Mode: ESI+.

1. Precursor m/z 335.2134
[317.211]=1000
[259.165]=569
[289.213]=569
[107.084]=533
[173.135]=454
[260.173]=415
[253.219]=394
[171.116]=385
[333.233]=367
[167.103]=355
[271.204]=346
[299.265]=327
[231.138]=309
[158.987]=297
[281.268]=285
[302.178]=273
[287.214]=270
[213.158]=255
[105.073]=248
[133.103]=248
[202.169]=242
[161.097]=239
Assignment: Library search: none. Formula: undetermined. Elutes at 5.6 min.

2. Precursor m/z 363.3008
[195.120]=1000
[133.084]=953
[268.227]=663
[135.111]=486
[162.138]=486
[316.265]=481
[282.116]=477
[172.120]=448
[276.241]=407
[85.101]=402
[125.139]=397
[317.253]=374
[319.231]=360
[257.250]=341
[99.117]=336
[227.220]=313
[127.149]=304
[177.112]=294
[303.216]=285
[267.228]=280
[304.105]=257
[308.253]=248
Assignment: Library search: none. Formula: undetermined. Low-mass fragments fit 135.111 C5H15N2O2+, 127.149 C9H19+, 99.117 C7H15+, 85.101 C6H13+. Elutes at 5.8 min.

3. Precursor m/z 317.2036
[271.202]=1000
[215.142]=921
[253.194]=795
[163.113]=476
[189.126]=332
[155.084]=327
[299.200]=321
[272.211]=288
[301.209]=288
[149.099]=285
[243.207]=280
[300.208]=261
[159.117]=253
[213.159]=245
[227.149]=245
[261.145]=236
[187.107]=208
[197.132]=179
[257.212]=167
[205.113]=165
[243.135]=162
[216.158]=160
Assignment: Best ion formula, uncertain: C20H27O3+. The selected precursor is its M+2 isotope peak. Elutes at 5.5 min.

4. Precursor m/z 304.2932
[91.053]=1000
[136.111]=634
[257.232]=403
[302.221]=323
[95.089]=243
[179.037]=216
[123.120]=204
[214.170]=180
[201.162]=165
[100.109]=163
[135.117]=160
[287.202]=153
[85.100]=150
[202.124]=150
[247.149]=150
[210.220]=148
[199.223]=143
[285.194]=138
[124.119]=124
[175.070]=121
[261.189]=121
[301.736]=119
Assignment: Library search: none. Formula: undetermined. Low-mass fragments fit 85.100 C6H13+. Elutes at 5.4 min.

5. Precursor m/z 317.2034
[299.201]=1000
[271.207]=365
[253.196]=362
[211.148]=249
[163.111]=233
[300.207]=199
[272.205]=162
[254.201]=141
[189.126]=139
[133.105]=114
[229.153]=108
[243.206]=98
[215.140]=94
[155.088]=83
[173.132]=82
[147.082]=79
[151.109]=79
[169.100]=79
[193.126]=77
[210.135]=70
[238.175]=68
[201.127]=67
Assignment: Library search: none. Formula: undetermined. Elutes at 5.6 min.

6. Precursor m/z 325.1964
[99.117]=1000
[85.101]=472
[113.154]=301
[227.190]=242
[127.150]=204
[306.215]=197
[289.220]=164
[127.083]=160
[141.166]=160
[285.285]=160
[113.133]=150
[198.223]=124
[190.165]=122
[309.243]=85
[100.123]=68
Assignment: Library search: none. Formula: undetermined. Losses from the precursor: HCl to 289.220. Low-mass fragments fit 113.133 C8H17+, 99.117 C7H15+, 85.101 C6H13+. Elutes at 5.7 min.

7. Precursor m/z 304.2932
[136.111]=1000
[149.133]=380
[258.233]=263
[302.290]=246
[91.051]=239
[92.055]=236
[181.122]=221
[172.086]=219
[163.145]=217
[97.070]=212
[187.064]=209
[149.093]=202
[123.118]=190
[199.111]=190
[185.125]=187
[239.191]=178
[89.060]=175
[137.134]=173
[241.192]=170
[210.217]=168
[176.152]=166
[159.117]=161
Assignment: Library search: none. Formula: undetermined. Low-mass fragments fit 89.060 C4H9O2+. Possible markers: 89.060 (polyethylene glycol unit). Elutes at 5.4 min.

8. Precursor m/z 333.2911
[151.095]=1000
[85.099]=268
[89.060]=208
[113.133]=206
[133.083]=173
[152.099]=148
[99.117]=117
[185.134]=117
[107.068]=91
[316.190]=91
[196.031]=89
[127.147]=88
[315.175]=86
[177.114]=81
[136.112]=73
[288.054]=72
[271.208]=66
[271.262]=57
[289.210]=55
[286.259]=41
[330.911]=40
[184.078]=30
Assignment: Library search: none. Formula: undetermined. Low-mass fragments fit 127.147 C9H19+, 113.133 C8H17+, 107.068 C4H11O3+, 99.117 C7H15+, 89.060 C4H9O2+. Possible markers: 89.060 (polyethylene glycol unit). Elutes at 6.0 min.

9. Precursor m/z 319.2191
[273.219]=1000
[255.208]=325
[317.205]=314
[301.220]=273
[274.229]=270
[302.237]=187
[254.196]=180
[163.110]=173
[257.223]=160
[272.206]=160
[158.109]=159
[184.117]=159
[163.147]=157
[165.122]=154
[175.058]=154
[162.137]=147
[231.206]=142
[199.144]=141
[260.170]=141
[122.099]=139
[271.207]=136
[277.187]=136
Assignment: Best ion formula, uncertain: C20H29O3+. The selected precursor is its M+2 isotope peak. Elutes at 6.0 min.

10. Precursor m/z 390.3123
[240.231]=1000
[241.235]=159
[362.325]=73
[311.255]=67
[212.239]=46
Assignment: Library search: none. Ranked ion formulas (unconfirmed): C23H40N3O2+ 0.16. Elutes at 6.0 min.

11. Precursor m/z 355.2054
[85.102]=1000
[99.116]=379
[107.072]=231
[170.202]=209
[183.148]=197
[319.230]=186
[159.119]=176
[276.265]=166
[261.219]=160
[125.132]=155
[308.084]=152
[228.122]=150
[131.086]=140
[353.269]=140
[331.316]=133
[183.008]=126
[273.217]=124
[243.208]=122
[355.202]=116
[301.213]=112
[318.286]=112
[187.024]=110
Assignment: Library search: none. Ranked ion formulas (unconfirmed): C18H31N2O3S+ 0.10. Losses from the precursor: HCl to 319.230. Low-mass fragments fit 125.132 C9H17+, 99.116 C7H15+, 85.102 C6H13+. Elutes at 5.5 min.

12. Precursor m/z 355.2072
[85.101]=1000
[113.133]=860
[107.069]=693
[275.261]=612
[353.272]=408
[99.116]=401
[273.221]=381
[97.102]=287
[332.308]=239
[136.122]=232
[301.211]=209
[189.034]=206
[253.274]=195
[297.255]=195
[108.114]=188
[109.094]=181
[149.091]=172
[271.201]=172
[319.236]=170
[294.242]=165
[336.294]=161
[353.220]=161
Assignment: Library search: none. Formula: undetermined. Low-mass fragments fit 113.133 C8H17+, 107.069 C4H11O3+, 99.116 C7H15+, 97.102 C7H13+, 85.101 C6H13+. Elutes at 5.6 min.

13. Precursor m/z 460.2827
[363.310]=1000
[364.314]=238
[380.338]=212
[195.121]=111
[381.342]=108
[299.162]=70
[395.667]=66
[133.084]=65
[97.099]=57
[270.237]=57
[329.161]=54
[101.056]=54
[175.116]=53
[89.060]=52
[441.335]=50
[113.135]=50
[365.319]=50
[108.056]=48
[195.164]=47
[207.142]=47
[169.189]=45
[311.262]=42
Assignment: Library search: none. Formula: undetermined. Low-mass fragments fit 97.099 C7H13+, 89.060 C4H9O2+. Elutes at 5.8 min.

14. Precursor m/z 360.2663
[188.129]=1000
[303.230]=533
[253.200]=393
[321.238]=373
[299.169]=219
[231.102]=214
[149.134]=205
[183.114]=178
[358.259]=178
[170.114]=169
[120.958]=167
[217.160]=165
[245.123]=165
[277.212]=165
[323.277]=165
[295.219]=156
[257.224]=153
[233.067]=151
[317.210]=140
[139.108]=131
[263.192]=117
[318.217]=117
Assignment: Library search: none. Formula: undetermined. Losses from the precursor: C3H6 to 318.217. Low-mass fragments fit 149.134 C11H17+. Elutes at 5.6 min.

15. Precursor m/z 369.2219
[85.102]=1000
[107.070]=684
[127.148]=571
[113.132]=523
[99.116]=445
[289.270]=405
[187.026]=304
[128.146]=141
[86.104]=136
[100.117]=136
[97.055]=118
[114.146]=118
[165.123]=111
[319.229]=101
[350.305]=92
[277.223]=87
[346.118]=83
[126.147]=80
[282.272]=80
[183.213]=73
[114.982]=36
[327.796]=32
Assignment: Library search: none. Formula: undetermined. Low-mass fragments fit 127.148 C9H19+, 113.132 C8H17+, 107.070 C4H11O3+, 99.116 C7H15+, 85.102 C6H13+. Elutes at 5.8 min.

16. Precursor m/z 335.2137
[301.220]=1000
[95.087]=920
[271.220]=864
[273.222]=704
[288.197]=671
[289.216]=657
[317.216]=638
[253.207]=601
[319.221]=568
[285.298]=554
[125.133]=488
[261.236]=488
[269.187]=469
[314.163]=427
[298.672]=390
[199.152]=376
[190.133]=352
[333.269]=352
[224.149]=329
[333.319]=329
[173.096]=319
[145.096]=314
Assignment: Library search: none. Formula: undetermined. Low-mass fragments fit 125.133 C9H17+. Elutes at 5.5 min.

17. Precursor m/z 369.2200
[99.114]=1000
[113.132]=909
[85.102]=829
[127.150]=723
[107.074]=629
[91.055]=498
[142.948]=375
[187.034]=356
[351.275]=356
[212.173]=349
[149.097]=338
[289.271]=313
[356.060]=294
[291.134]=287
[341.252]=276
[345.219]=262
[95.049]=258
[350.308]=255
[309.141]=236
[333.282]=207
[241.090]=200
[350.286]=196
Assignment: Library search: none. Formula: undetermined. Low-mass fragments fit 113.132 C8H17+, 85.102 C6H13+. Elutes at 5.8 min.

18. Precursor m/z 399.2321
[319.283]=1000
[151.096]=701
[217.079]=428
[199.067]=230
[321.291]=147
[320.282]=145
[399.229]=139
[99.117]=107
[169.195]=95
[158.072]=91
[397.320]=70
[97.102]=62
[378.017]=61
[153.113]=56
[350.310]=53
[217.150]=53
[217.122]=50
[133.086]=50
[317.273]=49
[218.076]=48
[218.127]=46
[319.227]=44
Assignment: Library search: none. Formula: undetermined. Low-mass fragments fit 169.195 C12H25+, 99.117 C7H15+, 97.102 C7H13+. Elutes at 5.7 min.

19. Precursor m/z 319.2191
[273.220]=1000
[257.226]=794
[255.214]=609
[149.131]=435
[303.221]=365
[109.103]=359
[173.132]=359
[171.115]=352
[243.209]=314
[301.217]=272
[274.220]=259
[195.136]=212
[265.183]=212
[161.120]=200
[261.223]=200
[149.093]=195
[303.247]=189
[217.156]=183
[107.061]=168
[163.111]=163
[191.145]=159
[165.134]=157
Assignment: Best ion formula, uncertain: C20H29O3+. The selected precursor is its M+2 isotope peak. Elutes at 5.9 min.

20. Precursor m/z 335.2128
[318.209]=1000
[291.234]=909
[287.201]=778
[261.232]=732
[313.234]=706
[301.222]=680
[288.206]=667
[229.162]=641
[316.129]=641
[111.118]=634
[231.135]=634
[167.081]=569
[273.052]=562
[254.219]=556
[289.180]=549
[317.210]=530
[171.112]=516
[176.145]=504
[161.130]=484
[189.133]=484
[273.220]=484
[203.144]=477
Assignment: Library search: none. Formula: undetermined. Losses from the precursor: H2S to 301.222. Low-mass fragments fit 111.118 C8H15+. Elutes at 5.5 min.

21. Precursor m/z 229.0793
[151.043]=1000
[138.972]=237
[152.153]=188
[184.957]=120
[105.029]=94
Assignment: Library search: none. Ranked ion formulas (unconfirmed): C13H13N2S+ 0.13. Elutes at 5.5 min.

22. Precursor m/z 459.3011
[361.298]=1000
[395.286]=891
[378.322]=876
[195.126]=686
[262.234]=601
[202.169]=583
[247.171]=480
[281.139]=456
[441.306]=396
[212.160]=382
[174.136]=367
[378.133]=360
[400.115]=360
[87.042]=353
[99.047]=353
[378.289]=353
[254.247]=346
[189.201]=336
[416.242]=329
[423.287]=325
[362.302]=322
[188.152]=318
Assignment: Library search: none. Formula: undetermined. Losses from the precursor: CH2O2 + H2O to 395.286. Low-mass fragments fit 87.042 C4H7O2+. Elutes at 5.6 min.

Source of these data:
Sample origin: Homo sapiens
MS platform: maXis
Study design: Skin swab extracts from human subjects, including lesions, were analysed by LC-MS/MS for untargeted metabolomics. Swabs were arranged on two plates, with blanks, pooled QCs, saline and lotion controls.
Preparation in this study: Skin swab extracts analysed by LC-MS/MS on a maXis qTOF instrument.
Material: skin swab extract
Dataset: skin swabs
Accession: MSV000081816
